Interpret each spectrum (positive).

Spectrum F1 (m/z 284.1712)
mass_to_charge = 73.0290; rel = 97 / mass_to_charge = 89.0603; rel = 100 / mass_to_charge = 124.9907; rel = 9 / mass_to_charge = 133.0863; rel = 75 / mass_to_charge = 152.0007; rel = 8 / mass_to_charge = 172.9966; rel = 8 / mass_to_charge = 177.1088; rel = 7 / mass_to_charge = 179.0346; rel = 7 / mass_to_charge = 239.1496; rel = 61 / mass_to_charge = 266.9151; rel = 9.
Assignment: Mass differences fit CH3NO to 239.1496. Candidate ion formulas, none certain: C11H26NO7+ 0.26. It comes off at 395 s.

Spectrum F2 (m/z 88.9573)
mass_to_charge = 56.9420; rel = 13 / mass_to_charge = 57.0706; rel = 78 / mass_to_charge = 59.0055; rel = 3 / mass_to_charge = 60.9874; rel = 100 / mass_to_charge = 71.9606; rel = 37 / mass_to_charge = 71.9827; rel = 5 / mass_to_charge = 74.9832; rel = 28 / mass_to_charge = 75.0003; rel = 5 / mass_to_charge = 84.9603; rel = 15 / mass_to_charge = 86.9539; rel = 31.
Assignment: Reads as inorganic or metal-containing ion. It comes off at 511 s.

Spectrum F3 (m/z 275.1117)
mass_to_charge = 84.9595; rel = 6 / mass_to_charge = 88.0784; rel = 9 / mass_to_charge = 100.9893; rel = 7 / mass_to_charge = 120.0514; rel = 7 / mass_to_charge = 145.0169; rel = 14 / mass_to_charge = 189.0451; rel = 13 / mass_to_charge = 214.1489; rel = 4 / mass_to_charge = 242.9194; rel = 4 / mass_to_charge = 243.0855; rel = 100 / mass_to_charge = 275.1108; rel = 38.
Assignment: Mass differences fit CH4O to 243.0855. Candidate ion formulas, none certain: C16H19O2S+ 0.19. It comes off at 357 s.

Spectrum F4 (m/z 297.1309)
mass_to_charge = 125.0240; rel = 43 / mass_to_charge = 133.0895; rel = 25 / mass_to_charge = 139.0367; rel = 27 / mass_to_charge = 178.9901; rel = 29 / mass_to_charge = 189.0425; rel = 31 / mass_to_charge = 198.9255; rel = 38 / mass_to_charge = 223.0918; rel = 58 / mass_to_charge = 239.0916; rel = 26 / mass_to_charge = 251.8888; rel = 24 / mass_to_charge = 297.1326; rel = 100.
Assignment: Unknown. It comes off at 426 s.

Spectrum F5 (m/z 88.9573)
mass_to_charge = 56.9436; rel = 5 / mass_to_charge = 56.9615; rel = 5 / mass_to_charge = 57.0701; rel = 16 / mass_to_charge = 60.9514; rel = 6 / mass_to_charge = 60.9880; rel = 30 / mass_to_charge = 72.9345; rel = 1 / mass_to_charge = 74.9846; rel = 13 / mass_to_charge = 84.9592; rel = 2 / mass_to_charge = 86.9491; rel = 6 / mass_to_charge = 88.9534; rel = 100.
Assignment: Reads as inorganic or metal-containing ion. It comes off at 410 s.

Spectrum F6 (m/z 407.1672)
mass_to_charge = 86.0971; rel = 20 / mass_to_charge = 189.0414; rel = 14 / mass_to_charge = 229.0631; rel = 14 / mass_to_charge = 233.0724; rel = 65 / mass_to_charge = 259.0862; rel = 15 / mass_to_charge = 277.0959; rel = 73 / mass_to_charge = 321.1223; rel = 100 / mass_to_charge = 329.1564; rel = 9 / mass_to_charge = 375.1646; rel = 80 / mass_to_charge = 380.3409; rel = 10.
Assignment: No annotation. It comes off at 466 s.

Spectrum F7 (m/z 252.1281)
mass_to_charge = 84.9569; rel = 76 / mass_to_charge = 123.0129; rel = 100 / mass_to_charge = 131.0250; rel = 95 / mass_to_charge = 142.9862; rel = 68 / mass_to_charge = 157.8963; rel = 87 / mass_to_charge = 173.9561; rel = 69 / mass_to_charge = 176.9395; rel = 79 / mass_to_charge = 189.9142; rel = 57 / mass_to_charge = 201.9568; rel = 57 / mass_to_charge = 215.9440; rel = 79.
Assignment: Not annotated. It comes off at 506 s.

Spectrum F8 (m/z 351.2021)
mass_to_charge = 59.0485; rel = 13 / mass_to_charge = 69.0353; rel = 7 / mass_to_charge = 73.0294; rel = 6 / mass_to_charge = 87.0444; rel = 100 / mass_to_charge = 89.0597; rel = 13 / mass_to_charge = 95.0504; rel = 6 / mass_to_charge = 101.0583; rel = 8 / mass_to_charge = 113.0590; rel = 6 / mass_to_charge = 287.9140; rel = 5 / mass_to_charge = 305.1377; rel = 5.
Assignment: Unassigned. It comes off at 465 s.

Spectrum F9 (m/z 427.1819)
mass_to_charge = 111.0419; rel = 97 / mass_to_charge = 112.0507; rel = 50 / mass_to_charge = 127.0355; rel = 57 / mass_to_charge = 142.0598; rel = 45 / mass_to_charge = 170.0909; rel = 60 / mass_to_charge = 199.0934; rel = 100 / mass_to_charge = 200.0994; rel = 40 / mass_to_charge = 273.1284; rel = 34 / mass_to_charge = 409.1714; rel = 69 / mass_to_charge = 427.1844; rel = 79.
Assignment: Mass differences fit H2O to 409.1714. It comes off at 427 s.

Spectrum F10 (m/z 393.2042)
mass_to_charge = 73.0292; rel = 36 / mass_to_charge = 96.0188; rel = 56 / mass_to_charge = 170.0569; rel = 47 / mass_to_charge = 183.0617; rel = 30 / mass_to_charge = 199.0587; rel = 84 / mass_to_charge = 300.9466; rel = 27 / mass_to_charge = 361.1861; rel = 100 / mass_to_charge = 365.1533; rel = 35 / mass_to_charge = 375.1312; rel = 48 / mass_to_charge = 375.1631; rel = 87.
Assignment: Unknown. It comes off at 466 s.

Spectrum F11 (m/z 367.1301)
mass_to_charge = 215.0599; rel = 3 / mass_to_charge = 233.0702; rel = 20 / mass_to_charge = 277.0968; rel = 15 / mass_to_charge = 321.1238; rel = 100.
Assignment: Mass differences fit CH2O2 to 321.1238. Candidate ion formulas, none certain: C20H19N2O5+ 0.55. The first would be C20H18N2O5 as [M+H]+. It comes off at 378 s.

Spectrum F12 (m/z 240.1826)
mass_to_charge = 59.0497; rel = 100; assignment = C3H7O+ / mass_to_charge = 84.9593; rel = 12 / mass_to_charge = 103.0761; rel = 92; assignment = C5H11O2+ (*CCOCCOC) / mass_to_charge = 115.0744; rel = 16 / mass_to_charge = 125.0292; rel = 24 / mass_to_charge = 147.1019; rel = 23; assignment = C7H15O3+ (*CCOCCOCCOC) / mass_to_charge = 148.9109; rel = 16 / mass_to_charge = 172.9346; rel = 17 / mass_to_charge = 174.0212; rel = 14 / mass_to_charge = 194.9175; rel = 10.
Assignment: Tetraglyme, COCCOCCOCCOCCOC; C10H22O5, [M+NH4]+. No standard was run. A better scan would help confirm this. It comes off at 464 s.
Structure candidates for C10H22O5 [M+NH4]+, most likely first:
- Tetraglyme, COCCOCCOCCOCCOC: 92%
- none of these: 8%

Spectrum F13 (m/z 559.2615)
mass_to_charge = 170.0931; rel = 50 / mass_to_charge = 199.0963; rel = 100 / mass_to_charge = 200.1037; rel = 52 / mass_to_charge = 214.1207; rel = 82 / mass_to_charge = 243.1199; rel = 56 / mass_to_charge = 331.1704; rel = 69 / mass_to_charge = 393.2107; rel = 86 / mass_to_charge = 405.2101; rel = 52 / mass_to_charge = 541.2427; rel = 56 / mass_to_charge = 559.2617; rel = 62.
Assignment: Not annotated. It comes off at 508 s.

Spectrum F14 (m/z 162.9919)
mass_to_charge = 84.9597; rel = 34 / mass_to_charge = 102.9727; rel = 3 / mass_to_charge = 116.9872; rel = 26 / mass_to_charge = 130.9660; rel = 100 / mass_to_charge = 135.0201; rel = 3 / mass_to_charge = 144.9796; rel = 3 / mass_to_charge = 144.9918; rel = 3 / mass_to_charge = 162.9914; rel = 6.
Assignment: Reads as inorganic or metal-containing ion. It comes off at 350 s.

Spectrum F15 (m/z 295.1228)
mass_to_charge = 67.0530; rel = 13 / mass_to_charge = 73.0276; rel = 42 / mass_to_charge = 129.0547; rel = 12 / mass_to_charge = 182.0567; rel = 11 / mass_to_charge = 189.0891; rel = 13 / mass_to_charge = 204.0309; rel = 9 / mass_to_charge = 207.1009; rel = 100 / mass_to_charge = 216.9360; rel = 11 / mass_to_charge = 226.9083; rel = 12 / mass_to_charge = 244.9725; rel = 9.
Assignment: No annotation. It comes off at 458 s.

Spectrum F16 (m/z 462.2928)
mass_to_charge = 73.0282; rel = 10; assignment = C3H5O2+ / mass_to_charge = 73.0652; rel = 6; assignment = C4H9O+ / mass_to_charge = 87.0438; rel = 100; assignment = C4H7O2+ / mass_to_charge = 89.0610; rel = 24; assignment = C4H9O2+ / mass_to_charge = 113.0597; rel = 18; assignment = C6H9O2+ / mass_to_charge = 117.0894; rel = 6 / mass_to_charge = 131.0697; rel = 23 / mass_to_charge = 133.0871; rel = 9; assignment = C6H13O3+ / mass_to_charge = 175.0951; rel = 6 / mass_to_charge = 177.1132; rel = 6; assignment = C8H17O4+.
Assignment: Likely formula C19H40O11 ([M+NH4]+, ion C19H44NO11+). Likely class: Organooxygen compounds. It comes off at 490 s.
Structure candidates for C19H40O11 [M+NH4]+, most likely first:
- COC(O)COCCOCCOCCOCCOCCOCCOCCOCCO: 18%
- OCCOCCOCCOCCOCCOCCOCCOCCOCCOCO: 5%
- none of these: 77%

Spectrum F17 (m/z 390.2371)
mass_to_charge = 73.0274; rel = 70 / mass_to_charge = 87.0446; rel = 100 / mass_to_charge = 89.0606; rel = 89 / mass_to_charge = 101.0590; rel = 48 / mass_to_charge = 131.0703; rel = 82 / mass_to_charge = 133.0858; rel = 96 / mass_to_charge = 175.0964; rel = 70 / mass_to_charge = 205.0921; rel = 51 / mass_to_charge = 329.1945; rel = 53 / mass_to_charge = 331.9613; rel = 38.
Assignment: No annotation. It comes off at 453 s.

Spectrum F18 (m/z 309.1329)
mass_to_charge = 87.0441; rel = 13; assignment = C4H7O2+ / mass_to_charge = 124.0063; rel = 5 / mass_to_charge = 125.0220; rel = 22; assignment = C4H6NaO3+ / mass_to_charge = 181.0868; rel = 8; assignment = C10H13O3+ / mass_to_charge = 207.1024; rel = 11; assignment = C12H15O3+ / mass_to_charge = 220.8763; rel = 5 / mass_to_charge = 222.9160; rel = 6 / mass_to_charge = 251.0872; rel = 12 / mass_to_charge = 273.0672; rel = 6 / mass_to_charge = 309.1337; rel = 100; assignment = C14H22NaO6+ precursor.
Assignment: Tentative composition C14H22NaO6+. It comes off at 426 s.

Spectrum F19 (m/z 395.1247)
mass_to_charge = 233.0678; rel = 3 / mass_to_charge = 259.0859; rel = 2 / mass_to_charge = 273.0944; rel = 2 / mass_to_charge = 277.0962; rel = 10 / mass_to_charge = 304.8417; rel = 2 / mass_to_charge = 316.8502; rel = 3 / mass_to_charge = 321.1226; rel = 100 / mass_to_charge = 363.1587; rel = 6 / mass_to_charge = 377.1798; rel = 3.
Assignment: Mass differences fit C2H2O3 to 321.1226. Candidate ion formulas, none certain: C19H18F3N2O4+ 0.25. It comes off at 435 s.

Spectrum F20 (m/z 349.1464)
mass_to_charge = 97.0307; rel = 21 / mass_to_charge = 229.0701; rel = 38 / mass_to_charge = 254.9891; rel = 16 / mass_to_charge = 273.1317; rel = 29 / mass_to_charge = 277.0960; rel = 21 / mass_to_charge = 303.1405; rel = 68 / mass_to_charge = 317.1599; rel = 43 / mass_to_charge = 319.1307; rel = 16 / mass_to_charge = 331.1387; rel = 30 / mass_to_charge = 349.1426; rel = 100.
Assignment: Mass differences fit CH2O2 to 303.1405. It comes off at 433 s.

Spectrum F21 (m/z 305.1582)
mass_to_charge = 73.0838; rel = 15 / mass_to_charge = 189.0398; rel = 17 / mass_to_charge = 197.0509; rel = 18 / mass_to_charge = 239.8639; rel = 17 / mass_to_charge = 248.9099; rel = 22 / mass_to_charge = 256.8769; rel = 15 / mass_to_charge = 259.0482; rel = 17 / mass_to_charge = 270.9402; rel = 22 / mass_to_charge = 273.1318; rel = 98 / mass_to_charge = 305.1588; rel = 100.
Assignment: Mass differences fit CH4O to 273.1318. It comes off at 424 s.

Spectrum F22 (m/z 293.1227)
mass_to_charge = 157.0486; rel = 6; assignment = C5H10NaO4+ / mass_to_charge = 175.0534; rel = 6 / mass_to_charge = 182.0797; rel = 6 / mass_to_charge = 197.0814; rel = 6; assignment = C10H13O4+ (loss of H9NaO4) / mass_to_charge = 210.9731; rel = 6 / mass_to_charge = 236.8547; rel = 9 / mass_to_charge = 243.0839; rel = 15 / mass_to_charge = 245.1001; rel = 100; assignment = C9H18NaO6+ (loss of CH4O2) / mass_to_charge = 261.1208; rel = 7 / mass_to_charge = 275.1124; rel = 76; assignment = C10H20NaO7+ (loss of H2O).
Assignment: Tentative composition C10H22NaO8+. It comes off at 349 s.

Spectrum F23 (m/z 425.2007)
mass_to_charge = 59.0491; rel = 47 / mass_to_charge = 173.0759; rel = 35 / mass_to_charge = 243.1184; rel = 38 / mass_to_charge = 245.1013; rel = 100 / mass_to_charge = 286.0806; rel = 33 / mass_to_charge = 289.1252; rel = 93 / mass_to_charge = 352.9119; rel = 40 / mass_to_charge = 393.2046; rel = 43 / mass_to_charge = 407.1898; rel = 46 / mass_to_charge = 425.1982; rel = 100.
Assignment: Mass differences fit H2O to 407.1898. It comes off at 440 s.

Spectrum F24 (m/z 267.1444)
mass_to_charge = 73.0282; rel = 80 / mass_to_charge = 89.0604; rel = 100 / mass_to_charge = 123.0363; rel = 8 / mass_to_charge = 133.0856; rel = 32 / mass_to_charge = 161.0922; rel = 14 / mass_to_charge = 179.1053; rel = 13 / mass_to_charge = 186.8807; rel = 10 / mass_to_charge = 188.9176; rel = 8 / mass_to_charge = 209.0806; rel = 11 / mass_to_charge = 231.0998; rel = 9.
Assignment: No annotation. It comes off at 395 s.

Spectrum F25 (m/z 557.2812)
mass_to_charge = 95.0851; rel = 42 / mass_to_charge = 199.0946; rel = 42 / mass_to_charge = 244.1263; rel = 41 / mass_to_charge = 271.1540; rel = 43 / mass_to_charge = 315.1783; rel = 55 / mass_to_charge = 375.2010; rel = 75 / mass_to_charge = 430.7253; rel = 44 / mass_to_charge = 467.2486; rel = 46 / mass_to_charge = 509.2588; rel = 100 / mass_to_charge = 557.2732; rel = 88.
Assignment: No annotation. It comes off at 507 s.

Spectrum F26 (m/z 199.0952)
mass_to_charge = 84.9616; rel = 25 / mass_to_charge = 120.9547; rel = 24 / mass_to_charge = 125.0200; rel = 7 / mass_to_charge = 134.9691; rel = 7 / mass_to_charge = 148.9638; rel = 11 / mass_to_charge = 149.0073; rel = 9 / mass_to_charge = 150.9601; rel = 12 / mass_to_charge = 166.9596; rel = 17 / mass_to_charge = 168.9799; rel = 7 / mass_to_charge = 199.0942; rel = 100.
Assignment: No confident match or formula. It comes off at 351 s.

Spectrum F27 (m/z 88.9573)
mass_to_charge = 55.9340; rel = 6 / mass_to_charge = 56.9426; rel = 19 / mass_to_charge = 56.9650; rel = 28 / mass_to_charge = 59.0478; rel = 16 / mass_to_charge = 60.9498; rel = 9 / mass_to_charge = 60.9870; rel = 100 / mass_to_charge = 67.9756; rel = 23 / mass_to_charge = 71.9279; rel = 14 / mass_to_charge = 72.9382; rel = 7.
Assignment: Reads as inorganic or metal-containing ion. It comes off at 352 s.

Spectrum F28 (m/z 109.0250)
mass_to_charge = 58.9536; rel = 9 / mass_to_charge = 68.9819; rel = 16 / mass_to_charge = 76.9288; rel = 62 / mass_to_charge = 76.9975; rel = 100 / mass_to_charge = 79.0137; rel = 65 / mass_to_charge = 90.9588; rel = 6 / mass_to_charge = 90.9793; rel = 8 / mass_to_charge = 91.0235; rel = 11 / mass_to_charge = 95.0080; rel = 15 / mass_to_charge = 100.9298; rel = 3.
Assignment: Mass differences fit CH2O to 79.0137, CH4O to 76.9975. It comes off at 335 s.

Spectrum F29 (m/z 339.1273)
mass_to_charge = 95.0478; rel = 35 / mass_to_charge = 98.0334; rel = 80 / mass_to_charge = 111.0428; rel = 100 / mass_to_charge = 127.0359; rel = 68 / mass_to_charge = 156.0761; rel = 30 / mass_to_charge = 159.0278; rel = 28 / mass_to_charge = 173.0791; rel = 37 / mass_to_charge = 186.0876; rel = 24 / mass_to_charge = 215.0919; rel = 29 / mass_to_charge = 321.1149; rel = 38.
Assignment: Mass differences fit H2O to 321.1149. It comes off at 351 s.

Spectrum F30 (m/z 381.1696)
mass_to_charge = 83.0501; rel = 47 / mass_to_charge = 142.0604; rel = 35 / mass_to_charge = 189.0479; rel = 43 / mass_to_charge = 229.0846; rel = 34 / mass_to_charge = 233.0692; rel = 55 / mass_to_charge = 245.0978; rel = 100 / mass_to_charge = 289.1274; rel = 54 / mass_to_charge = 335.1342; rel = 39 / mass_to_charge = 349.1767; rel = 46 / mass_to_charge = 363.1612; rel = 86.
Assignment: Unknown. It comes off at 440 s.

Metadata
Species: Mus musculus
Mass spectrometer: 6545 Q-TOF LC/MS
Material: bronchoalveolar lavage fluid
Health: ARDS (acute respiratory distress syndrome)
Treatment: IL-10 engineered extracellular vesicles
Extract: chloroform-methanol-water (1:3:1)
Latitude and longitude as deposited: 40.00 N, 83.02 W
Title: Untargeted metabolomics of mice BALF (treatment of ARDS with EVs)
MassIVE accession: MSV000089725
